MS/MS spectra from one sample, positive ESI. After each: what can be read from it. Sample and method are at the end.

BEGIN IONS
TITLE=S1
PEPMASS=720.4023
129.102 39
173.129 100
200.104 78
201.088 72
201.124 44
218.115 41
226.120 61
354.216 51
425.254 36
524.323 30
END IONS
Unassigned. It comes off at 3.5 min.

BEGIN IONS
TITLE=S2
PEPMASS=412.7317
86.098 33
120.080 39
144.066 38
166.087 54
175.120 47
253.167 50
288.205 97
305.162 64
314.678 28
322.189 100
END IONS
By mass alone: 120.080 C8H10N+, 86.098 C5H12N+. Possible markers: 120.080 (phenylalanine immonium), 86.098 (leucine or isoleucine immonium). It comes off at 3.5 min.

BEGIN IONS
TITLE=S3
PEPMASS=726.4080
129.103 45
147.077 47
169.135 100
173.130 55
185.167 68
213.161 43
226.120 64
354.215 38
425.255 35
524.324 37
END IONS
By mass alone: 169.135 C9H17N2O+, 129.103 C6H13N2O+. It comes off at 3.5 min.

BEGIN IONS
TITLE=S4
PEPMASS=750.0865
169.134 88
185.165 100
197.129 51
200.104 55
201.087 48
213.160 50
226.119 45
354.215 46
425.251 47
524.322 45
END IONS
Unassigned. It comes off at 3.5 min.

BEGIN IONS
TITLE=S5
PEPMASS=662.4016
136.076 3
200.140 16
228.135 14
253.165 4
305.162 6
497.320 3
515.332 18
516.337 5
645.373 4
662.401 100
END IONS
Losses from the precursor: NH3 to 645.373. By mass alone: 136.076 C8H10NO+. Possible markers: 136.076 (tyrosine immonium). Ranked ion formulas (unconfirmed): C35H56N3O9+ (100% of fragment height). It comes off at 3.5 min.

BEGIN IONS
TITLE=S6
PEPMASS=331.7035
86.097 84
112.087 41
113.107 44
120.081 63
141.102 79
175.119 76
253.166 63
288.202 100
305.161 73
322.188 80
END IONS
By mass alone: 120.081 C8H10N+, 113.107 C6H13N2+, 86.097 C5H12N+. Possible markers: 120.081 (phenylalanine immonium), 86.097 (leucine or isoleucine immonium). It comes off at 3.5 min.

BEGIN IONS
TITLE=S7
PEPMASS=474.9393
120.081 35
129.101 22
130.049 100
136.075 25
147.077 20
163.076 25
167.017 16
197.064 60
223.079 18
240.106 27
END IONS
By mass alone: 130.049 C5H8NO3+, 120.081 C8H10N+. Possible markers: 120.081 (phenylalanine immonium). It comes off at 3.5 min.

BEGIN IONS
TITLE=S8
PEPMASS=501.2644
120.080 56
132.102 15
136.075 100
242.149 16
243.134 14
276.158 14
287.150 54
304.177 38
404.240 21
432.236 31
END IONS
By mass alone: 120.080 C8H10N+. Possible markers: 120.080 (phenylalanine immonium). It comes off at 3.5 min.

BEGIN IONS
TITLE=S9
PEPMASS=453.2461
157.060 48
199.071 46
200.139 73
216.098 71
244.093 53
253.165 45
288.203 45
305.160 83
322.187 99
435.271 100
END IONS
No annotation. It comes off at 3.5 min.

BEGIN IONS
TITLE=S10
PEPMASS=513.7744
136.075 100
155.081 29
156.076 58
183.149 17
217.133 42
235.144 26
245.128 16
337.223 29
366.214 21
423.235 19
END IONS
No annotation. It comes off at 3.5 min.

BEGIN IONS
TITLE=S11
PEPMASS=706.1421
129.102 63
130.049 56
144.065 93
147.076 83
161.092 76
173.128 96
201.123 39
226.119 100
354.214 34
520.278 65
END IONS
By mass alone: 147.076 C5H11N2O3+, 144.065 C6H10NO3+. It comes off at 3.5 min.

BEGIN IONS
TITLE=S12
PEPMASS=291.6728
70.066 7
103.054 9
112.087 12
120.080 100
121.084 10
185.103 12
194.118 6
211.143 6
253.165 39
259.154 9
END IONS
By mass alone: 70.066 C4H8N+. It comes off at 3.6 min.

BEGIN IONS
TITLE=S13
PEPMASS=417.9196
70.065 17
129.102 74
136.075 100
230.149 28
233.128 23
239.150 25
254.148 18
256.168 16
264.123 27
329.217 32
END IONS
By mass alone: 70.065 C4H8N+. Possible markers: 70.065 (proline immonium). It comes off at 3.6 min.

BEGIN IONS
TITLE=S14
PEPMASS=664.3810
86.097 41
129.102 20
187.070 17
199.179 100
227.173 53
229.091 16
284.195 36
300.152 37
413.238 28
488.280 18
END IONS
By mass alone: 86.097 C5H12N+. Possible markers: 86.097 (leucine or isoleucine immonium). It comes off at 3.6 min.

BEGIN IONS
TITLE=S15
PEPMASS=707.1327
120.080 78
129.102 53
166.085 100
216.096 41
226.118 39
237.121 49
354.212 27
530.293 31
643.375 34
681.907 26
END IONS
By mass alone: 120.080 C8H10N+. Possible markers: 120.080 (phenylalanine immonium). It comes off at 3.6 min.

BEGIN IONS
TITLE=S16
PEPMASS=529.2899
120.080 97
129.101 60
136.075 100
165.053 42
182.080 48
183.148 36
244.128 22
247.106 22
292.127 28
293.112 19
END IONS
No annotation. It comes off at 3.7 min.

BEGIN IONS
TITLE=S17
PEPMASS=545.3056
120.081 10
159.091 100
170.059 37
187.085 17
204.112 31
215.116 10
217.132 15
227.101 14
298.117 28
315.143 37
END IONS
C27H41N6O6+; most likely C27H40N6O6 as [M+H]+. No structure assigned. Estimated probability 0.88. It comes off at 3.7 min.
Peak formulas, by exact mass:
298.117 C16H16N3O3+
217.132 C13H17N2O+
204.112 C11H14N3O+
187.085 C11H11N2O+
170.059 C11H8NO+
159.091 C10H11N2+
120.081 C8H10N+
Structure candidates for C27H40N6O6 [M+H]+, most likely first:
CC(C)CC(NC(=O)C(NC(=O)C(CCC(N)=O)NC(=O)C(N)Cc1c[nH]c2ccccc12)C(C)C)C(=O)O (in silico): 12%
CCC(C)C(NC(=O)C(NC(=O)C(CCC(N)=O)NC(=O)C(N)Cc1c[nH]c2ccccc12)C(C)C)C(=O)O (in silico): 7%
not listed: 81%

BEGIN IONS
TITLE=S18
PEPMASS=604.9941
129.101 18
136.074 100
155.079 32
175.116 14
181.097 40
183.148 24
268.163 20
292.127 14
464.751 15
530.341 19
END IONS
No confident match or formula. It comes off at 3.7 min.

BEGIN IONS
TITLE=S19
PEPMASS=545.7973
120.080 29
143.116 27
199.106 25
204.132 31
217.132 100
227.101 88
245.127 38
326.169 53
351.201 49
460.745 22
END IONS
No annotation. It comes off at 3.7 min.

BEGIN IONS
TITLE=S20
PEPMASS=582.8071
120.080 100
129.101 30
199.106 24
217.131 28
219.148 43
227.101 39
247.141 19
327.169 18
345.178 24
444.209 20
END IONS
Unknown. It comes off at 3.7 min.

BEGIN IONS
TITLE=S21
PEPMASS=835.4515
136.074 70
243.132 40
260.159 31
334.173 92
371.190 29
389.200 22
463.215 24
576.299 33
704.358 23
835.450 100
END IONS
C39H63N8O12+; most likely C39H62N8O12 as [M+H]+. No structure assigned. A better scan would help confirm this. Estimated probability 0.87. It comes off at 3.7 min.

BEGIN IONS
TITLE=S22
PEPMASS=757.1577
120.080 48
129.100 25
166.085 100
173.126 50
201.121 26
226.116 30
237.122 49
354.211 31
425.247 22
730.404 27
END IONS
No confident match or formula. It comes off at 3.8 min.

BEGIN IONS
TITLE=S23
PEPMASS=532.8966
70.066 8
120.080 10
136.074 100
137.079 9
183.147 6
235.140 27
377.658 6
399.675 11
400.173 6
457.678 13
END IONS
By mass alone: 120.080 C8H10N+, 70.066 C4H8N+. It comes off at 3.8 min.

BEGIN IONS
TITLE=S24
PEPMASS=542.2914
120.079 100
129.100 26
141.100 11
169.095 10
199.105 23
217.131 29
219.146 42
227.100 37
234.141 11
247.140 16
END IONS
No annotation. It comes off at 3.8 min.

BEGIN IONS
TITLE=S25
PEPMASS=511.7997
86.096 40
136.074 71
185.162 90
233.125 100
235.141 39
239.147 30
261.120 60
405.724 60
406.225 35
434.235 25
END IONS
By mass alone: 86.096 C5H12N+. Possible markers: 86.096 (leucine or isoleucine immonium). It comes off at 3.8 min.

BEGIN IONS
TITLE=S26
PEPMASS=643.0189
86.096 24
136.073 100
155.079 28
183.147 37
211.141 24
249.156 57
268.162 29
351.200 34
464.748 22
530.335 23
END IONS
By mass alone: 86.096 C5H12N+. Possible markers: 86.096 (leucine or isoleucine immonium). It comes off at 3.8 min.

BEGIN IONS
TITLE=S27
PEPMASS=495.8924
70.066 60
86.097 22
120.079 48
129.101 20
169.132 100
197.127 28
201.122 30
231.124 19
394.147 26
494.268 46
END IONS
By mass alone: 86.097 C5H12N+, 70.066 C4H8N+. Possible markers: 86.097 (leucine or isoleucine immonium), 70.066 (proline immonium). It comes off at 3.9 min.

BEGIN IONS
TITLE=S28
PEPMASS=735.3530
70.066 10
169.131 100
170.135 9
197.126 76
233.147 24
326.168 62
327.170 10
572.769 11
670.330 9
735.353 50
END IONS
By mass alone: 70.066 C4H8N+. It comes off at 3.9 min.

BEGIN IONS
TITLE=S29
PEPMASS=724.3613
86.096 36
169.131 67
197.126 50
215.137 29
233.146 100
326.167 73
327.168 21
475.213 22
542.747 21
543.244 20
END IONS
By mass alone: 86.096 C5H12N+. Possible markers: 86.096 (leucine or isoleucine immonium). It comes off at 3.9 min.

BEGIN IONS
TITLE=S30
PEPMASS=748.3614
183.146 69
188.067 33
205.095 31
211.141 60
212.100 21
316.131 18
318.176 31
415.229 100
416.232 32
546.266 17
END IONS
Unknown. It comes off at 3.9 min.

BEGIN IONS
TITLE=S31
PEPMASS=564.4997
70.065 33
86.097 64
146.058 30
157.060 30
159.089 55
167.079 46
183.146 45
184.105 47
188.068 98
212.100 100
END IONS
By mass alone: 86.097 C5H12N+, 70.065 C4H8N+. Possible markers: 86.097 (leucine or isoleucine immonium), 70.065 (proline immonium). It comes off at 4.0 min.

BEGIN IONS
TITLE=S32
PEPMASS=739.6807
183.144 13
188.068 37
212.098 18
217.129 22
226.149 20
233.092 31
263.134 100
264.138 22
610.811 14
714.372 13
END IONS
Unassigned. It comes off at 4.0 min.

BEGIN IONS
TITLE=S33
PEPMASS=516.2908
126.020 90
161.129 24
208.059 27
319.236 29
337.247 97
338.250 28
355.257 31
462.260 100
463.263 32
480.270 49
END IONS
Losses from the precursor: 2 H2O to 480.270, 3 H2O to 462.260. By mass alone: 126.020 C5H4NO3+. It comes off at 4.0 min.

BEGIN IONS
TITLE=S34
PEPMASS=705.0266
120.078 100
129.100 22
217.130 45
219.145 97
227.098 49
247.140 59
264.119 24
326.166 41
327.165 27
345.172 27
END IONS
No confident match or formula. It comes off at 4.0 min.

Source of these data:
Organism: Mus musculus
Acquired on: impact
Method: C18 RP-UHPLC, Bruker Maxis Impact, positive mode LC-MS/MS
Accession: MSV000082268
